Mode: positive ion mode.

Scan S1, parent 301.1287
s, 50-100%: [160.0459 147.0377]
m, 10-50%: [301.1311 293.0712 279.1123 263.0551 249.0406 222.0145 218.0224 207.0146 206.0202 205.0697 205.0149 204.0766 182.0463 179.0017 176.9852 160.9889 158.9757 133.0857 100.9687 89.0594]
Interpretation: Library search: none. No confident formula. By mass alone: 89.0594 C4H9O2+. RT 2.3 min.

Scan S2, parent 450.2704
s, 50-100%: [133.0861 [C6H13O3+] 89.0598 [C4H9O2+]]
m, 10-50%: [177.1120 [C8H17O4+] 155.0988 144.0772 124.0802 102.0671 87.0440 [C4H7O2+] 80.0548]
w, 0-10%: [447.7397 447.2345 265.1631 [C12H25O6+] 221.1354 175.0931 168.1062 166.0893 164.1087 146.0948 134.0886 131.0707 [C6H11O3+] 107.0699 [C4H11O3+] 90.0630]
Interpretation: Best ion formula, uncertain: C21H40NO9+. This ion alone may not settle the call. Confidence 0.79. RT 2.6 min.

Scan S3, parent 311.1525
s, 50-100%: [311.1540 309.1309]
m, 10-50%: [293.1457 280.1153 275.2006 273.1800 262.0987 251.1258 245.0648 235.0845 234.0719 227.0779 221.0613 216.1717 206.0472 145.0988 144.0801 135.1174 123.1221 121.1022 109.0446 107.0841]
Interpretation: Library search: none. No confident formula. By mass alone: 144.0801 C10H10N+, 135.1174 C10H15+. RT 3.0 min.

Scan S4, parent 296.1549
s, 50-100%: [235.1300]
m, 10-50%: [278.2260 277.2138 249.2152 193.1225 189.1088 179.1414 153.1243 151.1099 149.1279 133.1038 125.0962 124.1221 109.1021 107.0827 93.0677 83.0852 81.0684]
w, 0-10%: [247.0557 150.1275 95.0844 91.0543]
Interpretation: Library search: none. No confident formula. By mass alone: 109.1021 C8H13+, 91.0543 C7H7+, 83.0852 C6H11+. RT 3.0 min.

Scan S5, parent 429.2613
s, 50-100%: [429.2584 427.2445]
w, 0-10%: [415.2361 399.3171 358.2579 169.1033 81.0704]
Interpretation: Ion formula C24H38NaO5+; adduct and structure open. RT 3.1 min.

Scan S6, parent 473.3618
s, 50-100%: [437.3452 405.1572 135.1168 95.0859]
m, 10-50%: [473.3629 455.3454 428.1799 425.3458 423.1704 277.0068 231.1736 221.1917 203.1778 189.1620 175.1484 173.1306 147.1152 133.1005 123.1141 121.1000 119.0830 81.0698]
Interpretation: Ion formula C30H49O4+; adduct and structure open. RT 3.5 min.

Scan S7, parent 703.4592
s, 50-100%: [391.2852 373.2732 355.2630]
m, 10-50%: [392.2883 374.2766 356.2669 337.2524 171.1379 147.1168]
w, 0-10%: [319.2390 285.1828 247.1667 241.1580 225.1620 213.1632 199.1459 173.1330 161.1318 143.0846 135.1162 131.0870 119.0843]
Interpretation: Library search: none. No confident formula. By mass alone: 173.1330 C13H17+, 161.1318 C12H17+, 147.1168 C11H15+, 143.0846 C11H11+, 135.1162 C10H15+. RT 3.6 min.

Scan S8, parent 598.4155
s, 50-100%: [227.1998 [C14H27O2+]]
m, 10-50%: [598.4144 [C29H60NO11+ precursor] 228.2033]
w, 0-10%: [89.0579]
Interpretation: [M+NH4]+ of C29H56O11; a weak lead is CCCCCCCCCCCC(=O)OCCOCCOCCOCCOCCOCCOCCOCCC(=O)O or something close to it. Confidence 0.52. RT 4.9 min.
Possible structures for C29H56O11 [M+NH4]+ (probability): CCCCCCCCCCCC(=O)OCCOCCOCCOCCOCCOCCOCCOCCC(=O)O (0.41); CCCCCCCCCCCC(=O)OCCOCCOCCOCCOCCOCCOCCOCC(=O)OC (0.11); something else (0.48)

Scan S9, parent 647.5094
s, 50-100%: [227.2004 [C14H27O2+]]
m, 10-50%: [255.2315 [C16H31O2+] 228.2034 199.1686 [C12H23O2+]]
w, 0-10%: [256.2352 229.2058]
Interpretation: Best ion formula, uncertain: C36H71O9+. This ion alone may not settle the call. Confidence 0.74. RT 7.8 min.

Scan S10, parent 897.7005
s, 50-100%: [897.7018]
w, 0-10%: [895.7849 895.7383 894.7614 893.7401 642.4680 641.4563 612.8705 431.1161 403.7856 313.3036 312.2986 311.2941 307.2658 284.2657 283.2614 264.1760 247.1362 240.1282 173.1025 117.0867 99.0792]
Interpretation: Best ion formula, uncertain: C50H98NaO11+. This ion alone may not settle the call. RT 11.8 min.

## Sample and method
Species: Homo sapiens
Acquired on: maXis
Extract: 90% ethanol
Material: feces (swab extract)
Project: AMG 500 09202016
